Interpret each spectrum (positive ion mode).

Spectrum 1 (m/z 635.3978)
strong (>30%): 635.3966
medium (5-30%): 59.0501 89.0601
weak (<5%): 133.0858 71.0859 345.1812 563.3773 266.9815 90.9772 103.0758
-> Low-mass fragments fit 103.0758 C5H11O2+, 89.0601 C4H9O2+, 71.0859 C5H11+. No formula scored well. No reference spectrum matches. Observed at 2298 s.

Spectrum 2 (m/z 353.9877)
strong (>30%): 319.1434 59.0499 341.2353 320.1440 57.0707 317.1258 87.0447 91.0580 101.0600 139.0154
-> Low-mass fragments fit 101.0600 C5H9O2+, 87.0447 C4H7O2+. No formula scored well. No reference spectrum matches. Observed at 2311 s.

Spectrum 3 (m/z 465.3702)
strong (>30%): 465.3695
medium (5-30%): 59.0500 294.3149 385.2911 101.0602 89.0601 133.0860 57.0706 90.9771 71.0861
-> Low-mass fragments fit 133.0860 C6H13O3+, 101.0602 C5H9O2+, 89.0601 C4H9O2+, 71.0861 C5H11+. No formula scored well. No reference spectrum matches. Observed at 2314 s.

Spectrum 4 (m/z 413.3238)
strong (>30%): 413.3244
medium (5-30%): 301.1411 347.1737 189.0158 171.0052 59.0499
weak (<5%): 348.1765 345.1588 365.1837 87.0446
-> Low-mass fragments fit 87.0446 C4H7O2+. No formula scored well. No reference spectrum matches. Observed at 2321 s.

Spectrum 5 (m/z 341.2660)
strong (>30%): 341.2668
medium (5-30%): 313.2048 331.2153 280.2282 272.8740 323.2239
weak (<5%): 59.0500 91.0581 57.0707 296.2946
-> No formula scored well. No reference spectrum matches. Observed at 2328 s.

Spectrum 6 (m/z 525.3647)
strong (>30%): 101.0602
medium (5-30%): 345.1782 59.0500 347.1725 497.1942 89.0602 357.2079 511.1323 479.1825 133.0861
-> Low-mass fragments fit 133.0861 C6H13O3+, 101.0602 C5H9O2+, 89.0602 C4H9O2+. No formula scored well. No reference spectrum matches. Observed at 2367 s.

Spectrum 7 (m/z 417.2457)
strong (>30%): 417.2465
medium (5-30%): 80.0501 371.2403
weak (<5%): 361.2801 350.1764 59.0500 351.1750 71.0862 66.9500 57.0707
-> Low-mass fragments fit 80.0501 C5H6N+, 71.0862 C5H11+. No formula scored well. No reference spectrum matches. Observed at 2376 s.

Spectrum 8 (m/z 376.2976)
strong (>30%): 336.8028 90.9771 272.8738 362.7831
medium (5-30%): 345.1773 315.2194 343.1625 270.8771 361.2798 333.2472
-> Composition C22H43KNO+; not identified further. This ion alone may not settle the call. Much of the strong signal is not assigned to this ion. Observed at 2386 s.

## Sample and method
Species: Bathymodiolus gladius
Mass spectrometer: Q Exactive
Preparation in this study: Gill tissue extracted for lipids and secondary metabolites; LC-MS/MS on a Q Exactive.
Material: gill tissue
Dataset: Bathymodiolus comp
